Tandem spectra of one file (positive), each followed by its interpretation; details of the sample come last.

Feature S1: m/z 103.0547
strong (>30%): 103.0547 [precursor]
medium (5-30%): 53.0395 [C4H5+ loss of C4H2] 95.0496 58.0660
weak (<5%): 92.0955
Interpretation: Tentative composition C8H7+. Estimated probability 0.82. Retention 217 s.

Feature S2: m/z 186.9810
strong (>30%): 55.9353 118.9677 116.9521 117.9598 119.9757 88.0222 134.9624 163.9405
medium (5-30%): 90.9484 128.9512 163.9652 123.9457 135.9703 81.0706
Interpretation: Likely inorganic or metal-containing ion. Estimated probability 0.80. Retention 217 s.

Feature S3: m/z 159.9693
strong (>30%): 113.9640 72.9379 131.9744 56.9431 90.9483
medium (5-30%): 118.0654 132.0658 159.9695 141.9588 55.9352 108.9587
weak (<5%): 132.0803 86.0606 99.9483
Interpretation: Likely inorganic or metal-containing ion. Estimated probability 0.80. Retention 219 s.

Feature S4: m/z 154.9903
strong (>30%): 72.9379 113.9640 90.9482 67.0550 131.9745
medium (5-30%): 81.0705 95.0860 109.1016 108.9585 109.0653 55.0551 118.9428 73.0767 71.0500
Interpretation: Reads as iron adduct ion (FeC4H7N2O+). Estimated probability 0.95. Retention 219 s.

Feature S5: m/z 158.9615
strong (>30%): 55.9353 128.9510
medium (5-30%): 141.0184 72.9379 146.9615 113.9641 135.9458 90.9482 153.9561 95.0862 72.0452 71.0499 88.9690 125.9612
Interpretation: Reads as iron adduct ion (FeC3H5NO3+). Estimated probability 0.97. Retention 220 s.

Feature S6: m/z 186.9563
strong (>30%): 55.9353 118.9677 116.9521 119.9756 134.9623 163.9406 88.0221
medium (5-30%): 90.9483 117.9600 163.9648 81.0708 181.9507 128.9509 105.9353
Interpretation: Likely inorganic or metal-containing ion. Estimated probability 0.80. Retention 220 s.

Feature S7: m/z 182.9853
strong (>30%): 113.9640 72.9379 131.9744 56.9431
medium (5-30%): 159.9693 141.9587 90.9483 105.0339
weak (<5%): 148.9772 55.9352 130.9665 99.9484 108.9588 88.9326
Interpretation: Likely inorganic or metal-containing ion. Estimated probability 0.80. Retention 221 s.

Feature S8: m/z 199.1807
strong (>30%): 74.0972 [C4H12N+]
medium (5-30%): 199.1808 [precursor] 100.0763 [C5H10NO+ loss of C6H13N] 55.9352 70.0658 [C4H8N+] 128.9509 125.0026 55.0552 [C4H7+] 83.0863 [C6H11+] 146.9616 69.0707 [C5H9+] 106.9925 158.0034 153.1029
Interpretation: Ion C11H23N2O+, likely [M+H]+ of C11H22N2O; structure open. Class: Organic carbonic acids and derivatives. This scan alone may not settle the call. Estimated probability 0.91. Retention 222 s.
Possible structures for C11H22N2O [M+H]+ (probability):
3-cyclohexyl-1,1-diethylurea, CCN(CC)C(=O)NC1CCCCC1 (35%)
3-(cyclopentylmethyl)-1,1-diethylurea, CCN(CC)C(=O)NCC1CCCC1 (3%)
none of these (62%)

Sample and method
Organism: Mus musculus
MS platform: Q Exactive
Preparation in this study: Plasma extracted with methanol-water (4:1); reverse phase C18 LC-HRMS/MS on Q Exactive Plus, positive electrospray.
Run details: health: healthy; strain: C57Bl/6j; treatment: control diet; method: C18 positive, Q Exactive Plus; material: blood plasma; extract: methanol-water (4:1)
Study: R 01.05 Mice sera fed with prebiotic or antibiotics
Keywords: C57Bl/6, Mice, plasma
Accession: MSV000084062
